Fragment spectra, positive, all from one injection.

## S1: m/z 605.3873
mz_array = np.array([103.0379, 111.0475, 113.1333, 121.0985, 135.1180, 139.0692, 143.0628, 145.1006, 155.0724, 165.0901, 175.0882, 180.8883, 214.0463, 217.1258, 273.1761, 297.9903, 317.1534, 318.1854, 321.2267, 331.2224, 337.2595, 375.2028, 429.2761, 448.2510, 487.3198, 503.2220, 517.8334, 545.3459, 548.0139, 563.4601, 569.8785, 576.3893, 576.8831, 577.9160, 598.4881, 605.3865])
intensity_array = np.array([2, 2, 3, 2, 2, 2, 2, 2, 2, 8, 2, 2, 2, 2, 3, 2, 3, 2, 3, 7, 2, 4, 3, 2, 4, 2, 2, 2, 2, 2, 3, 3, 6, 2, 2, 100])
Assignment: Fragments with one fitting formula: 145.1006 C11H13+, 113.1333 C8H17+, 103.0379 C4H7O3+. It comes off at 464 s.

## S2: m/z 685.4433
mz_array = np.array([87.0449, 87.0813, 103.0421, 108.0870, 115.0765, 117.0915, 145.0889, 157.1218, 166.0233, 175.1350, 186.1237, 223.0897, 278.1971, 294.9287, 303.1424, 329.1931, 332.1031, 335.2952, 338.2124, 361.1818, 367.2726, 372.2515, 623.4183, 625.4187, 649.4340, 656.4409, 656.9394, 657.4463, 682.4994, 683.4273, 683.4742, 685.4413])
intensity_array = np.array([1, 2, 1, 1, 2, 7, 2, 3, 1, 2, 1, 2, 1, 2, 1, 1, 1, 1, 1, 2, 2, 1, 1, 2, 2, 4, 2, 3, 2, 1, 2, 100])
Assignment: Mass differences fit CO to 657.4463, C2H4O2 to 625.4187. Fragments with one fitting formula: 166.0233 C6H4N3O3+, 117.0915 C6H13O2+, 87.0813 C5H11O+, 87.0449 C4H7O2+. It comes off at 486 s.

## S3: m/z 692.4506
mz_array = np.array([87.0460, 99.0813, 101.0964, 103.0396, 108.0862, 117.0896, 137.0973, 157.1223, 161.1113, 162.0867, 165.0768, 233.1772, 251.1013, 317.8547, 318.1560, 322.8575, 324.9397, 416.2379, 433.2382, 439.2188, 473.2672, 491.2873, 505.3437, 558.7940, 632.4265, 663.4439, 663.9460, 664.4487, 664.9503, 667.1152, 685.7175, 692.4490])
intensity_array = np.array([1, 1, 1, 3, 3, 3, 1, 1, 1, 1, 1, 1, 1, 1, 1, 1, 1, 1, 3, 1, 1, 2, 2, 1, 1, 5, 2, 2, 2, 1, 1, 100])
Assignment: Mass differences fit C2H4O2 to 632.4265. Fragments with one fitting formula: 99.0813 C6H11O+. It comes off at 499 s.

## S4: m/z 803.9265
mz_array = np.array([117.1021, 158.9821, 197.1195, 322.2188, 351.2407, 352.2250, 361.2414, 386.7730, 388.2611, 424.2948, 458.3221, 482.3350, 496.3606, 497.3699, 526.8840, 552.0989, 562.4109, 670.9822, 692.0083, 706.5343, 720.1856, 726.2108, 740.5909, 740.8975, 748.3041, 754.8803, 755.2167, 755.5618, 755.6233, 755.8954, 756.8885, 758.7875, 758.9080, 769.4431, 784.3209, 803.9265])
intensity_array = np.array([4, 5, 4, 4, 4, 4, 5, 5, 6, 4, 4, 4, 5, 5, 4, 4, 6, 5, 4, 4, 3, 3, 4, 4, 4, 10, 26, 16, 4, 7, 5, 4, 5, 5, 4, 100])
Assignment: Mass differences fit CH3NO to 758.9080. Fragments with one fitting formula: 117.1021 C5H13N2O+. It comes off at 684 s.

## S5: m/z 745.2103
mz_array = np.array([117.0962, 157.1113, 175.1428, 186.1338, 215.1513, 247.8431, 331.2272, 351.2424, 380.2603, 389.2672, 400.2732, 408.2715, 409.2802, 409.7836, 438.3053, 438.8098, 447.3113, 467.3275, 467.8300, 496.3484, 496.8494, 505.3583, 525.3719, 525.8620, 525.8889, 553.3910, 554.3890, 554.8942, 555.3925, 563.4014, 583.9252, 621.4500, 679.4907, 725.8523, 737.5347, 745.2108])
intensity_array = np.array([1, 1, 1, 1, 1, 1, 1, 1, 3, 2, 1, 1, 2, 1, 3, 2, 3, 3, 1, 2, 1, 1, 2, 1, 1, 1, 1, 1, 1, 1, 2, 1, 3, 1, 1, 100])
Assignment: Not annotated. It comes off at 710 s.

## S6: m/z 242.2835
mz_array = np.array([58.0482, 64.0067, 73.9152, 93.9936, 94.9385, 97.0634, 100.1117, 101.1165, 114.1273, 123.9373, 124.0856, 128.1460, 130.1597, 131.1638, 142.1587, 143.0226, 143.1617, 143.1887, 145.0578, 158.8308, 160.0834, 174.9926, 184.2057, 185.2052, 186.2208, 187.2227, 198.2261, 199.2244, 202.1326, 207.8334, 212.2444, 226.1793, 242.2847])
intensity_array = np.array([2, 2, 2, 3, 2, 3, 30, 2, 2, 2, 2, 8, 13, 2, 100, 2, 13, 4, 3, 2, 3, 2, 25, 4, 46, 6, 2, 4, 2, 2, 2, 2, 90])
assignment = ["", "", "", "", "", "", "C6H14N+", "", "", "", "", "", "C8H20N+", "", "C9H20N+", "", "", "", "", "", "", "", "C12H26N+ (C4H10 lost)", "", "C12H28N+ (C4H8 lost)", "", "", "", "", "", "", "", "precursor"]
Assignment: [M]+ of C16H36N, probably Tetrabutylammonium, CCCC[N+](CCCC)(CCCC)CCCC. Estimated probability 0.81. It comes off at 841 s.
Candidates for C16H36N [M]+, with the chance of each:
81% Tetrabutylammonium, CCCC[N+](CCCC)(CCCC)CCCC
19% not listed

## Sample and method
Sample origin: Mus musculus
Acquired on: maXis
Sample metadata: method: C18 reverse phase, positive ESI LC-MS/MS; treatment: drinking water only (control); treatment stage: Post-treatment; material: feces; time: day after treatment: d8
